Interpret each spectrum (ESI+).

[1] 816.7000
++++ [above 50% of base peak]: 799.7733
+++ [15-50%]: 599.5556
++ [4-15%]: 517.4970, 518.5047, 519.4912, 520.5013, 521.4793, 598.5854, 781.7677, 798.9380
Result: Best ion formula, uncertain: C51H92NO6+. What was isolated is the M+2 isotope of that ion. Eluted at 25.7 min.

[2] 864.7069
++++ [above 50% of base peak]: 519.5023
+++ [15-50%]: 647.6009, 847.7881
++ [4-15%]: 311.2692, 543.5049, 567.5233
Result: Best ion formula, uncertain: C55H94NO6+. Estimated probability 0.66. Eluted at 25.8 min.

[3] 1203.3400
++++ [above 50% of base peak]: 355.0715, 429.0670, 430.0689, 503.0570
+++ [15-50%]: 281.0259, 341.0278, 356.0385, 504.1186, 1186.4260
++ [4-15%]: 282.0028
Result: Likely siloxane background ion. This scan alone may not settle the call. Estimated probability 0.93. Eluted at 25.8 min.

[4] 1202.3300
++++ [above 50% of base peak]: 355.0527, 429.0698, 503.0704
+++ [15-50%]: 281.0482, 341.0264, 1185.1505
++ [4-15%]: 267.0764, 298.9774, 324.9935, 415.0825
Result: Likely siloxane background ion. This scan alone may not settle the call. Estimated probability 0.93. Eluted at 25.9 min.

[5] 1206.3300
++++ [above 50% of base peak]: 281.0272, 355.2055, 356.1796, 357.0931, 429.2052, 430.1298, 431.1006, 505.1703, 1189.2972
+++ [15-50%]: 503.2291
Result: Likely siloxane background ion. This scan alone may not settle the call. Estimated probability 0.93. Eluted at 25.9 min.

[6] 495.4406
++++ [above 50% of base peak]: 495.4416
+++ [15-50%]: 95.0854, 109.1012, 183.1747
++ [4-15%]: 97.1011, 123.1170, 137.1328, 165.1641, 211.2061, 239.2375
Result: Best ion formula, uncertain: C31H59O4+. Eluted at 25.9 min.
Peaks:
495.4416: C31H59O4+ precursor
239.2375: C16H31O+
211.2061: C14H27O+
183.1747: C12H23O+
165.1641: C12H21+
137.1328: C10H17+
123.1170: C9H15+
109.1012: C8H13+
97.1011: C7H13+
95.0854: C7H11+

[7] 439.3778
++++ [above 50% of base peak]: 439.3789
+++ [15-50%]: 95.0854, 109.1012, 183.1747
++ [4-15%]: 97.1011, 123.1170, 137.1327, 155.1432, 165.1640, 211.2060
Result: Best ion formula, uncertain: C27H51O4+. Estimated probability 0.80. Eluted at 26.0 min.
Peaks:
439.3789: C27H51O4+ precursor
211.2060: C14H27O+
183.1747: C12H23O+
165.1640: C12H21+
155.1432: C10H19O+
137.1327: C10H17+
123.1170: C9H15+
109.1012: C8H13+
97.1011: C7H13+
95.0854: C7H11+

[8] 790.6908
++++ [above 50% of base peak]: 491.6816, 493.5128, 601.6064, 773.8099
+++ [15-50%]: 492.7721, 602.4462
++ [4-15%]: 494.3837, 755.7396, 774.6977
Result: Ion formula C49H92NO6+; adduct and structure open. This scan alone may not settle the call. Much of the strong signal is not assigned to this ion. Eluted at 26.1 min.

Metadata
Sample origin: Homo sapiens
Acquired on: LTQ Velos ETD
Clinical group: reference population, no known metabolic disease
Method: LC-MS/MS lipidomics positive mode
Material: blood plasma
Project: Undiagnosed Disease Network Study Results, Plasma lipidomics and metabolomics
